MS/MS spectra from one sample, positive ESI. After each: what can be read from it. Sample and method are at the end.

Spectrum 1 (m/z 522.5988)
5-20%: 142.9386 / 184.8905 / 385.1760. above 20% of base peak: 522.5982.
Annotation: Ion formula probably C36H76N+. It comes off at 8.3 min.

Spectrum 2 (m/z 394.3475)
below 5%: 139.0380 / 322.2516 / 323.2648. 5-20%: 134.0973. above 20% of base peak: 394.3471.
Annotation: Likely DODPA, CC(C)(C)CC(C)(C)c1ccc(Nc2ccc(C(C)(C)CC(C)(C)C)cc2)cc1 (C28H43N, [M+H]+). Class: Benzene and substituted derivatives. (p = 0.80). It comes off at 8.7 min.
Structure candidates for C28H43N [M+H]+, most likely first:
- DODPA, CC(C)(C)CC(C)(C)c1ccc(Nc2ccc(C(C)(C)CC(C)(C)C)cc2)cc1, p=0.80
- CCC(C)CC(C)(C)c1ccc(Nc2ccc(C(C)(C)CC(C)(C)C)cc2)cc1, p=0.07
- other, p=0.13

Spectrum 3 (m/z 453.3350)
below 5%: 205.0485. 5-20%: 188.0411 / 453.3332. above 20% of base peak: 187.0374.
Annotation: Ion formula probably C28H46NaO3+. (p = 0.58). It comes off at 8.8 min.
Structure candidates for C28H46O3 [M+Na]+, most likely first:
- Cc1c(O)cc2c(c1C=O)OC(C)(CCCC(C)CCCC(C)CCCC(C)C)CC2, p=0.11
- Cc1cc(O)c(C=O)c2c1OC(C)(CCCC(C)CCCC(C)CCCC(C)C)CC2, p=0.10
- CC(=O)c1c(O)ccc2c1OC(C)(CCCC(C)CCCC(C)CCCC(C)C)CC2, p=0.06
- CC(=O)c1cc2c(cc1O)OC(C)(CCCC(C)CCCC(C)CCCC(C)C)CC2, p=0.04
- other, p=0.69

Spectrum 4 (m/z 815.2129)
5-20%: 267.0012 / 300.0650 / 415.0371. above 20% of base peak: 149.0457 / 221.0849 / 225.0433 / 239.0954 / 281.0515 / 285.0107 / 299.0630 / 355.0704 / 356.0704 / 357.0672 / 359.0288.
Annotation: Unassigned. It comes off at 9.2 min.

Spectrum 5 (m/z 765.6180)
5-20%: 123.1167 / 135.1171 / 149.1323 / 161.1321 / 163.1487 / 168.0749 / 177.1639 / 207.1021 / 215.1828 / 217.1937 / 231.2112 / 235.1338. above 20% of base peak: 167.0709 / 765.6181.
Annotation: By mass alone: 163.1487 C12H19+, 135.1171 C10H15+. It comes off at 9.3 min.

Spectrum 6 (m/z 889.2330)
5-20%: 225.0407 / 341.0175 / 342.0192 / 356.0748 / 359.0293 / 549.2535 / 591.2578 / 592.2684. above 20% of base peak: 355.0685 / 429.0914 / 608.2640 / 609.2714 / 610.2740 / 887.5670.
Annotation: Reads as siloxane background ion. A better scan would help confirm this. (p = 0.93). It comes off at 9.7 min.

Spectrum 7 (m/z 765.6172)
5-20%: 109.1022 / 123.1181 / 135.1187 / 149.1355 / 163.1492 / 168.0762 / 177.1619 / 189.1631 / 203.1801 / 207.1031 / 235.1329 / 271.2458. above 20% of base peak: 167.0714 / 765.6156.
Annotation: By mass alone: 163.1492 C12H19+, 123.1181 C9H15+, 109.1022 C8H13+. It comes off at 9.9 min.

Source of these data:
This injection: blank injection
